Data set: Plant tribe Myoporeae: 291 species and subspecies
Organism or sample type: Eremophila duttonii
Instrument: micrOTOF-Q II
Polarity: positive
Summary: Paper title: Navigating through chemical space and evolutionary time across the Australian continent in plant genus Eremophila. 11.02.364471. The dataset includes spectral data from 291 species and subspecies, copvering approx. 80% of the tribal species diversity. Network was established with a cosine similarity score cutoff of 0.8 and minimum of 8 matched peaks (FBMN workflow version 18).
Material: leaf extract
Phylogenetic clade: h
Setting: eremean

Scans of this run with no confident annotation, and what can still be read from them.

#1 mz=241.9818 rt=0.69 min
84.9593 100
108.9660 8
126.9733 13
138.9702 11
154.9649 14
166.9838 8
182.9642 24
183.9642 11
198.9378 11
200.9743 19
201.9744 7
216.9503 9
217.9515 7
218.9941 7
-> Reads as inorganic or metal-containing ion. A better scan would help confirm this. Estimated probability 0.71.

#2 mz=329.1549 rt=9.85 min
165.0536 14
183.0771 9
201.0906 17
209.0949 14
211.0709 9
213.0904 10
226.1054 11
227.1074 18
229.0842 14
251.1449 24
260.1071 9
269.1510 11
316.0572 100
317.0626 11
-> Ion formula probably C14H26NaO7+. This spectrum alone may not be enough to confirm it. Much of the strong signal is not assigned to this ion.

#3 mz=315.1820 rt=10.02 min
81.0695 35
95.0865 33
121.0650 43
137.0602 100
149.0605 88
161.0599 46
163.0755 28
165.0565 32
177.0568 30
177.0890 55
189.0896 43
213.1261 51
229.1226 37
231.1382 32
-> Reads as calcium adduct ion (CaC15H31O4+). Estimated probability 0.52.

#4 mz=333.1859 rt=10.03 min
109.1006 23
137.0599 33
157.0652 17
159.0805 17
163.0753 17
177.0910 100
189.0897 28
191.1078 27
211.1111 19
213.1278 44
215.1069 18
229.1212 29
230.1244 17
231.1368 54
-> Reads as calcium adduct ion (CaC13H31N3O4+). Estimated probability 0.57.

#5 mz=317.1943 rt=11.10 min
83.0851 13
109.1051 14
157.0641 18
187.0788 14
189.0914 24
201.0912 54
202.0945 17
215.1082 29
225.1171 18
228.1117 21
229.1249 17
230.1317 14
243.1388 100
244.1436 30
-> Reads as calcium adduct ion (CaC14H33N2OS+). Estimated probability 0.53.

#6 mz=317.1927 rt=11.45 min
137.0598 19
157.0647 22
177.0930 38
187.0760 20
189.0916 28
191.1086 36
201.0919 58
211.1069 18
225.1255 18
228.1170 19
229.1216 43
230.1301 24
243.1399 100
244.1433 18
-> Reads as calcium adduct ion (CaC14H33N2OS+). Estimated probability 0.53.

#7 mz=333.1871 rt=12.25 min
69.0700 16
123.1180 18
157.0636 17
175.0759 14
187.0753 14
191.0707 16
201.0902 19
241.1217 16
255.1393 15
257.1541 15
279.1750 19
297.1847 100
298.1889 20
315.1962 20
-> Reads as calcium adduct ion (CaC16H34O2Cl+). Estimated probability 0.64.

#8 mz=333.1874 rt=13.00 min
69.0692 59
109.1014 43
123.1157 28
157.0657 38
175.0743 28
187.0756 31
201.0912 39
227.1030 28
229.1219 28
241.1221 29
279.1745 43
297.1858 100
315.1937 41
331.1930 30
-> Reads as calcium adduct ion (CaC16H34O2Cl+). Estimated probability 0.64.

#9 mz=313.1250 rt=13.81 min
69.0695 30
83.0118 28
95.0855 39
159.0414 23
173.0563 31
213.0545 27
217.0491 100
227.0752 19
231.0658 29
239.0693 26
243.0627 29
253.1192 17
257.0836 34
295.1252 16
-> Reads as metal adduct ion. Estimated probability 0.51.

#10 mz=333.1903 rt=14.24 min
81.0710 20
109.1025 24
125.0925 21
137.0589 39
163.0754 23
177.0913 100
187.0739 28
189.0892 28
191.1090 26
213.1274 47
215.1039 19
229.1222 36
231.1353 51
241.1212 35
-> Reads as calcium adduct ion (CaC13H31N3O4+). Estimated probability 0.57.

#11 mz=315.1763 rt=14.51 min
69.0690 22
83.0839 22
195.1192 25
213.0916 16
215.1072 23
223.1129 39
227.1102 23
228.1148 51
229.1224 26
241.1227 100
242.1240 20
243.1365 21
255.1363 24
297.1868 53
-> Reads as calcium adduct ion (CaC13H32O4Na+). Estimated probability 0.67.

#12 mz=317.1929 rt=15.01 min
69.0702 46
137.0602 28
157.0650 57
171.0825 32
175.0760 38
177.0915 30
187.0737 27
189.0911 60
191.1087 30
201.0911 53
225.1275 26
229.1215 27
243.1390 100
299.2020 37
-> Reads as calcium adduct ion (CaC11H32N3O3Na+). Estimated probability 0.64.

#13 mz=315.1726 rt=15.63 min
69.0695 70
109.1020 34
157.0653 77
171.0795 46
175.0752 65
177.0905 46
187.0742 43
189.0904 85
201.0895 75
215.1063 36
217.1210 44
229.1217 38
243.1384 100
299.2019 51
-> Reads as calcium adduct ion (CaC17H27N2O+). Estimated probability 0.64.

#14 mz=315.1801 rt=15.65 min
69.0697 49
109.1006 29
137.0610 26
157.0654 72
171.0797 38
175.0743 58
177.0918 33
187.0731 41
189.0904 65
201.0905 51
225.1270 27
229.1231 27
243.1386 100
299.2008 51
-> Reads as calcium adduct ion (CaC13H32O4Na+). Estimated probability 0.67.

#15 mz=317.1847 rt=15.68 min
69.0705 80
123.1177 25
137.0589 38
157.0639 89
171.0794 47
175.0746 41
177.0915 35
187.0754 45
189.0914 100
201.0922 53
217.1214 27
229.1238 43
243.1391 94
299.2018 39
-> Reads as calcium adduct ion (CaC14H31NO4+). Estimated probability 0.71.
